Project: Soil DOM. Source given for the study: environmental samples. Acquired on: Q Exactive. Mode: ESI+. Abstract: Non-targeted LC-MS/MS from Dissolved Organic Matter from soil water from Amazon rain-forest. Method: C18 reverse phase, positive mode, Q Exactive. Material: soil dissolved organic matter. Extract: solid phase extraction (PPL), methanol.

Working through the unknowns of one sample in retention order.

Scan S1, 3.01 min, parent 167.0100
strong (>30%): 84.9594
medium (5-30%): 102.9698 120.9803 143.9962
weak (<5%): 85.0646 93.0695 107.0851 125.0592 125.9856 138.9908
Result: Probably not a sample metabolite as such: calcium adduct ion, CaC3H8N2O2Na+. Estimated probability 0.86.

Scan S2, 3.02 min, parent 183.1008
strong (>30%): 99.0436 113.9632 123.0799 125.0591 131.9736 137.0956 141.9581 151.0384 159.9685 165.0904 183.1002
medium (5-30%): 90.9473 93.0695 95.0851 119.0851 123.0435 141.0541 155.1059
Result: C10H15O3+; most likely C10H14O3 as [M+H]+. No structure assigned. Estimated probability 0.81.
Annotated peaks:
- 93.0695 C7H9+ (loss of C3H6O3)
- 95.0851 C7H11+ (loss of C3H4O3)
- 99.0436 C5H7O2+ (loss of C5H8O)
- 119.0851 C9H11+ (loss of CH2O2 + H2O)
- 123.0435 C7H7O2+ (loss of C3H8O)
- 123.0799 C8H11O+ (loss of C2H4O2)
- 125.0591 C7H9O2+ (loss of C3H6O)
- 137.0956 C9H13O+ (loss of CH2O2)
- 141.0541 C7H9O3+ (loss of C3H6)
- 155.1059 C9H15O2+ (loss of CO)
- 165.0904 C10H13O2+ (loss of H2O)
- 183.1002 C10H15O3+ (precursor)

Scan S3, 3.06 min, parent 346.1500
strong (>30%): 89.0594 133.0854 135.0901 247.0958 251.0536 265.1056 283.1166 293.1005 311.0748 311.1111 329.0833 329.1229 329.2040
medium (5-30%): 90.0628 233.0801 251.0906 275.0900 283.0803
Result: Reads as metal adduct ion. Estimated probability 0.63.

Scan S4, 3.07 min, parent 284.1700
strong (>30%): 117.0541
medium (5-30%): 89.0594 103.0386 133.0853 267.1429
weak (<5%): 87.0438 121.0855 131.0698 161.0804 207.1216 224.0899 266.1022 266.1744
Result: [M+NH4]+ of C11H22O7; best candidate, uncertain: COC(=O)COCCOCCOCCOCCO. Class: Carboxylic acids and derivatives. Estimated probability 0.69.
Annotated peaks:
- 89.0594 C4H9O2+
- 103.0386 C4H7O3+
- 117.0541 C5H9O3+
- 133.0853 C6H13O3+
- 267.1429 C11H23O7+ (loss of NH3)
Chance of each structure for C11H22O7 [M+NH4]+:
- COC(=O)COCCOCCOCCOCCO (0.69)
- something else (0.31)

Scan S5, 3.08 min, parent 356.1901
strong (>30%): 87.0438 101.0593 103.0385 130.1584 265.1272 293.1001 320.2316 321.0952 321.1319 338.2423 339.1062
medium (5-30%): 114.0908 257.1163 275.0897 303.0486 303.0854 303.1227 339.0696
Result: Precursor loses C3H9NO2 to 265.1272. Fragments with one fitting formula: 130.1584 C8H20N+, 114.0908 C6H12NO+, 103.0385 C4H7O3+, 101.0593 C5H9O2+, 87.0438 C4H7O2+.

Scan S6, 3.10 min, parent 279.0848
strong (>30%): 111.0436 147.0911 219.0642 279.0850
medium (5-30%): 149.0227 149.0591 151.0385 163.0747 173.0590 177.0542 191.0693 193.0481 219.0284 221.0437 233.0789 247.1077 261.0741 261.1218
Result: Ion formula probably C14H15O6+. Estimated probability 0.75.
Annotated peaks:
- 111.0436 C6H7O2+
- 149.0227 C8H5O3+
- 149.0591 C9H9O2+
- 151.0385 C8H7O3+
- 163.0747 C10H11O2+
- 173.0590 C11H9O2+
- 177.0542 C10H9O3+
- 191.0693 C11H11O3+ (loss of C3H4O3)
- 193.0481 C10H9O4+ (loss of C4H6O2)
- 219.0284 C11H7O5+ (loss of C3H8O)
- 219.0642 C12H11O4+ (loss of C2H4O2)
- 221.0437 C11H9O5+ (loss of C3H6O)
- 233.0789 C13H13O4+ (loss of CH2O2)
- 261.0741 C14H13O5+ (loss of H2O)
- 279.0850 C14H15O6+ (precursor)

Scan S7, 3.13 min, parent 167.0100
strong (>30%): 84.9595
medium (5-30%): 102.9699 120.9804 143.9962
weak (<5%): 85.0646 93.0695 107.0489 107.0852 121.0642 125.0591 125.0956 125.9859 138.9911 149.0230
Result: Probably not a sample metabolite as such: calcium adduct ion, CaC3H8N2O2Na+. Estimated probability 0.86.

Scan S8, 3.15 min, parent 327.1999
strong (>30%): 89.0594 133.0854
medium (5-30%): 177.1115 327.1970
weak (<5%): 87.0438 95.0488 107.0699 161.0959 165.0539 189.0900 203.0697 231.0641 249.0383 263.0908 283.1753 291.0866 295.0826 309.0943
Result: [M+H]+ of C14H30O8; a weak lead is heptaethylene glycol, OCCOCCOCCOCCOCCOCCOCCO or something close to it. Estimated probability 0.68.
Annotated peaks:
- 87.0438 C4H7O2+
- 89.0594 C4H9O2+
- 133.0854 C6H13O3+
- 177.1115 C8H17O4+
- 327.1970 C14H31O8+ (precursor)
Chance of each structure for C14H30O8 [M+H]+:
- heptaethylene glycol, OCCOCCOCCOCCOCCOCCOCCO (0.13)
- something else (0.87)

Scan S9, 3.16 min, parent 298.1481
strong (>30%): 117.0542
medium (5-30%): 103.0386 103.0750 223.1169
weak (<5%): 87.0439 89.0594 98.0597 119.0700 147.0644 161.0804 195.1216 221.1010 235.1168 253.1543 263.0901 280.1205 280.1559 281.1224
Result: [M+NH4]+ of C11H20O8; best candidate, uncertain: COC(=O)COCCOCCOCCOCC(=O)O. Class: Carboxylic acids and derivatives. Estimated probability 0.57.
Annotated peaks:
- 103.0386 C4H7O3+
- 103.0750 C5H11O2+
- 117.0542 C5H9O3+
- 161.0804 C7H13O4+
- 223.1169 C9H19O6+ (loss of C2H5NO2)
- 235.1168 C10H19O6+ (loss of CH5NO2)
Chance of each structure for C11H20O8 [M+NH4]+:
- COC(=O)COCCOCCOCCOCC(=O)O (0.57)
- something else (0.43)

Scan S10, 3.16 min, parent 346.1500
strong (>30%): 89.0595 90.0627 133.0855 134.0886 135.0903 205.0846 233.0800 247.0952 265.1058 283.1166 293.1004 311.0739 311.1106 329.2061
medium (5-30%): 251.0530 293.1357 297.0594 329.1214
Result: Reads as metal adduct ion. Estimated probability 0.63.

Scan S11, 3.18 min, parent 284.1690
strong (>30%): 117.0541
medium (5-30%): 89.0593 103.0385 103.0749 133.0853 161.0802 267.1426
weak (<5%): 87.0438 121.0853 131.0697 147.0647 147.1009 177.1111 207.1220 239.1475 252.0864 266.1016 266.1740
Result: [M+NH4]+ of C11H22O7; best candidate, uncertain: COC(=O)COCCOCCOCCOCCO. Class: Carboxylic acids and derivatives. Estimated probability 0.69.
Annotated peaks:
- 89.0593 C4H9O2+
- 103.0385 C4H7O3+
- 103.0749 C5H11O2+
- 117.0541 C5H9O3+
- 133.0853 C6H13O3+
- 267.1426 C11H23O7+ (loss of NH3)
Chance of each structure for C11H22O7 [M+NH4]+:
- COC(=O)COCCOCCOCCOCCO (0.69)
- something else (0.31)

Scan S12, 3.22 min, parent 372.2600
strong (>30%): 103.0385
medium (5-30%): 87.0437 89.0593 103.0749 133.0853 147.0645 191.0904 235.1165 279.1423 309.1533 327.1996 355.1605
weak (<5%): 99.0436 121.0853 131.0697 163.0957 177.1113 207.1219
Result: Fragments with one fitting formula: 147.0645 C6H11O4+, 133.0853 C6H13O3+, 103.0749 C5H11O2+, 103.0385 C4H7O3+, 89.0593 C4H9O2+, 87.0437 C4H7O2+.

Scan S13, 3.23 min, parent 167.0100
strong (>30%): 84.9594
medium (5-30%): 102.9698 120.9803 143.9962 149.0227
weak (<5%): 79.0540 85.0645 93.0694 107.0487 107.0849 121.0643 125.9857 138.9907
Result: Probably not a sample metabolite as such: calcium adduct ion, CaC3H8N2O2Na+. Estimated probability 0.86.

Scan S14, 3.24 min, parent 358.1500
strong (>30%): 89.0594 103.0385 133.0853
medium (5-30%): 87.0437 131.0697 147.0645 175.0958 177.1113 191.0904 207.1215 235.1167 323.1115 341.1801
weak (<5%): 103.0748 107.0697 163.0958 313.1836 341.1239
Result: Fragments with one fitting formula: 147.0645 C6H11O4+, 133.0853 C6H13O3+, 131.0697 C6H11O3+, 103.0385 C4H7O3+, 89.0594 C4H9O2+, 87.0437 C4H7O2+. Candidate ion formulas, none certain: C13H28NO8S+ (score 0.10, explains 84%).

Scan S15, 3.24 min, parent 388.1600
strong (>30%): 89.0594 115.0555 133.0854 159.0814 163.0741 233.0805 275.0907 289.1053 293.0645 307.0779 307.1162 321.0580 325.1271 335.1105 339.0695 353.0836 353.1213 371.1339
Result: Reads as metal adduct ion. Estimated probability 0.63.
